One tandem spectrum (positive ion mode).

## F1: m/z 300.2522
58.0656 ... 41.6
81.0700 ... 27.2 = C6H9+
89.0597 ... 27.6
95.0855 ... 39.6 = C7H11+
109.1011 ... 52.2 = C8H13+ (C9H21NO3 lost)
133.0648 ... 26.8 = C9H9O+ (C8H25NO2 lost)
134.0681 ... 25.1
145.1013 ... 100.0 = C11H13+ (C6H21NO3 lost)
146.1043 ... 25.4
237.1842 ... 32.4 = C15H25O2+ (C2H9NO lost)
Best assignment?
Ion formula probably C17H34NO3+. It comes off at 219 s.

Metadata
Source given for the study: environmental samples
MS platform: Q Exactive
Preparation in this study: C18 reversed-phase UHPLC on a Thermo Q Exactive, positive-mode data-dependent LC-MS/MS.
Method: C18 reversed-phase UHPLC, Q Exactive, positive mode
Data set: EMP 500 Metabolomics
